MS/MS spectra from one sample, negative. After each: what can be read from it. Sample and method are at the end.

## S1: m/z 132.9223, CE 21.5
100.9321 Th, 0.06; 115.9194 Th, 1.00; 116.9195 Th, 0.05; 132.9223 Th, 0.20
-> Reads as inorganic or metal-containing ion. This scan alone may not settle the call. Confidence 0.78. Retention time: 27.6 min.

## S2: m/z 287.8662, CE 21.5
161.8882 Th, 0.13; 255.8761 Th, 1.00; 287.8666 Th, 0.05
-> Reads as inorganic or metal-containing ion. This scan alone may not settle the call. Confidence 0.78. Retention time: 27.6 min.

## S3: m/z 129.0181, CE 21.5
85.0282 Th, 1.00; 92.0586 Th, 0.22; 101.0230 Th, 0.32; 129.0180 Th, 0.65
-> Reads as inorganic or metal-containing ion. This scan alone may not settle the call. Confidence 0.78. The spectrum may be mixed. Retention time: 27.6 min.

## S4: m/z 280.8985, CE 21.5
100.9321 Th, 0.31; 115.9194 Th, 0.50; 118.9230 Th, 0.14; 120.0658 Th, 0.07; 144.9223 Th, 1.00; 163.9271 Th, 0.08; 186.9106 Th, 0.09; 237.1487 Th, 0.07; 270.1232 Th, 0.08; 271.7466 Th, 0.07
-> Reads as inorganic or metal-containing ion. Confidence 0.80. Retention time: 27.6 min.

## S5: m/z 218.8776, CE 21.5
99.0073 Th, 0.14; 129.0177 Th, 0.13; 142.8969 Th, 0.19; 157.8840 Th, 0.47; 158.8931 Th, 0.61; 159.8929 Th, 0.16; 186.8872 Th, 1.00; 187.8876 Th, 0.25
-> Reads as inorganic or metal-containing ion. Confidence 0.80. Retention time: 27.6 min.

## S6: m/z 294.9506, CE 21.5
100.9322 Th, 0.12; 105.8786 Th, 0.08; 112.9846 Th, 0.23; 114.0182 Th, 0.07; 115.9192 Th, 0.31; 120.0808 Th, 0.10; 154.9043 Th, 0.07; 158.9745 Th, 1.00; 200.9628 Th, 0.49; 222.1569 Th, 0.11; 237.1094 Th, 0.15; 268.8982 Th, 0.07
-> Reads as inorganic or metal-containing ion. Confidence 0.80. Retention time: 27.6 min.

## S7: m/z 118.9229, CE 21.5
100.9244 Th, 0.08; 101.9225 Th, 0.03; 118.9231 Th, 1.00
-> Reads as inorganic or metal-containing ion. This scan alone may not settle the call. Confidence 0.78. The spectrum may be mixed. Retention time: 27.7 min.

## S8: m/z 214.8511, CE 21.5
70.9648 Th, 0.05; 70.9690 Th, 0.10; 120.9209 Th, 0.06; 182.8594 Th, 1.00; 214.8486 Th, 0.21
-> Reads as inorganic or metal-containing ion. This scan alone may not settle the call. Confidence 0.78. The spectrum may be mixed. Retention time: 27.7 min.

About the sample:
Sample origin: Solanum lycopersicum
Mass spectrometer: Thermo Q Exactive Plus Orbitrap
Preparation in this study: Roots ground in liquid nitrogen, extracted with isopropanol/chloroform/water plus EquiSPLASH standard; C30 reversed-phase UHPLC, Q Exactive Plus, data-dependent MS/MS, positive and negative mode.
Strain: Moneymaker
Method: C30 reversed phase, negative mode
Extract: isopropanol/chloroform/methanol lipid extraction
Material: roots
Treatment: hypoxia (48 h waterlogging)
Title: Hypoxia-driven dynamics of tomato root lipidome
